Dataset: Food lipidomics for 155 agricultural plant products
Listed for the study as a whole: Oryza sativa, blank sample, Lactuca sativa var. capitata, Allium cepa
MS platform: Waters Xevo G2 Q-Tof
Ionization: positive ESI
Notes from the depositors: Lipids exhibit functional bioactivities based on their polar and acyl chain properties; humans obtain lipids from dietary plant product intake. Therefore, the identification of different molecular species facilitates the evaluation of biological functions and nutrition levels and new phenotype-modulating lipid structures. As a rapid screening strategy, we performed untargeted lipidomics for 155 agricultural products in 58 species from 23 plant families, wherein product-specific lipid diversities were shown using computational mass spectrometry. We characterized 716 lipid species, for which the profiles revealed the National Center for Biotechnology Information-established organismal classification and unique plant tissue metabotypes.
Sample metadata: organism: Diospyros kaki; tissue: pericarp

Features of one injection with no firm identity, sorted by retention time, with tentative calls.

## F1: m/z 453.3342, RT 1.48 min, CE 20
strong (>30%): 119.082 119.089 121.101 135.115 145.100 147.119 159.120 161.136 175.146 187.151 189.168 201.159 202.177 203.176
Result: Ion formula C30H45O3+; adduct and structure open. Some main peaks are unassigned, so the spectrum may be mixed.

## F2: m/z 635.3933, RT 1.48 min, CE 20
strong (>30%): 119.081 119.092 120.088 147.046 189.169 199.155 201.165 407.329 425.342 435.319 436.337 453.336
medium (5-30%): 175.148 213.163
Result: Tentative composition C39H55O7+.

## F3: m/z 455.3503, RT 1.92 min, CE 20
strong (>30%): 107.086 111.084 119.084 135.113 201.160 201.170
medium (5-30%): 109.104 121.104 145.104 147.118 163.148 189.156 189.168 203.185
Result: Ion formula C30H47O3+; adduct and structure open. Some main peaks are unassigned, so the spectrum may be mixed.

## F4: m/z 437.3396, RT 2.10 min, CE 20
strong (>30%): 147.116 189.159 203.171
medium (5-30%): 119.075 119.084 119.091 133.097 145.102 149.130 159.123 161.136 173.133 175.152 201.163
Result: Tentative composition C30H45O2+. Some main peaks are unassigned, so the spectrum may be mixed.

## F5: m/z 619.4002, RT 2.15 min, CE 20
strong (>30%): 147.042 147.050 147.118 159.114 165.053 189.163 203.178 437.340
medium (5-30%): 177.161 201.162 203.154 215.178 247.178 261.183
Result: Tentative composition C39H55O6+. Some main peaks are unassigned, so the spectrum may be mixed.

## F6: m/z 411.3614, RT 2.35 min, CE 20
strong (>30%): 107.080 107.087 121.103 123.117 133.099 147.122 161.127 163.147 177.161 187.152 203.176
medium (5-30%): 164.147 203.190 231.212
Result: Ion formula C29H47O+; adduct and structure open. May be an in-source fragment. Some main peaks are unassigned, so the spectrum may be mixed.

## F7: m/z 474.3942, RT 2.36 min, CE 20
strong (>30%): 149.131 [C11H17+] 191.178 [C14H23+] 203.180 [C15H23+]
medium (5-30%): 163.146 173.132 [C13H17+] 178.167 189.161 191.188 204.176 [C14H22N+] 217.199 249.184 [C16H25O2+] 393.350 [C29H45+ loss of CH7NO3] 411.365 [C29H47O+ loss of CH5NO2] 412.364
Result: Tentative composition C30H52NO3+. Class: Prenol lipids. Confidence 0.86.

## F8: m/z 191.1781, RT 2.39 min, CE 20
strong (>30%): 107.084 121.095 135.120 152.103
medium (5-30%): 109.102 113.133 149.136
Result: Tentative composition C14H23+.

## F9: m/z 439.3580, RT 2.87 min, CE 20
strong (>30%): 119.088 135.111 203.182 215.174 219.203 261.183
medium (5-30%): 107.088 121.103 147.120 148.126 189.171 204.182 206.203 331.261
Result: Tentative composition C30H47O2+. Some main peaks are unassigned, so the spectrum may be mixed.

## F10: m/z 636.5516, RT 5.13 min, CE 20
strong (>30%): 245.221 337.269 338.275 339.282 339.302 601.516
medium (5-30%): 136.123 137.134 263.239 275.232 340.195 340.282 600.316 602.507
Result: Tentative composition C39H74NO5+. Some main peaks are unassigned, so the spectrum may be mixed.

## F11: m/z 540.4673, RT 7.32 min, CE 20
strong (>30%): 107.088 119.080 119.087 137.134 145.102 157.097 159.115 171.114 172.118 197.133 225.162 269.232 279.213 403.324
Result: Small ions: 137.134 C10H17+, 119.080 C4H11N2O2+. No confident formula. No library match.

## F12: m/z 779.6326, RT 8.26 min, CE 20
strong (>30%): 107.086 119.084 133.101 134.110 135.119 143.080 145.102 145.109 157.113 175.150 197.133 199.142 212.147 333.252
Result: Small ions: 145.102 C11H13+, 107.086 C8H11+. No confident formula. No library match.

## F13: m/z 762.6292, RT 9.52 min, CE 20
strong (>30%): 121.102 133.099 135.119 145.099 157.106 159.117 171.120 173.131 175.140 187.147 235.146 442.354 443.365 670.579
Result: Small ions: 159.117 C12H15+. No confident formula. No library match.

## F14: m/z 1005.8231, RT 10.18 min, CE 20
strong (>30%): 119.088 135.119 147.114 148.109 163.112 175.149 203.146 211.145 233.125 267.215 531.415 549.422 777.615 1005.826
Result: Tentative composition C68H109O5+. A better scan would help confirm this. Some main peaks are unassigned, so the spectrum may be mixed.

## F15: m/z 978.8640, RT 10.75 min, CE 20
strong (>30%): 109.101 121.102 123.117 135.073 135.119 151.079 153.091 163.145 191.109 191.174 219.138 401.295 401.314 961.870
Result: No confident formula. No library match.

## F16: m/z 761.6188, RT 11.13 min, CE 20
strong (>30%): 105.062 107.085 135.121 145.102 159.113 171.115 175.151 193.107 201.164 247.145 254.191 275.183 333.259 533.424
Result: Small ions: 145.102 C11H13+. No confident formula. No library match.
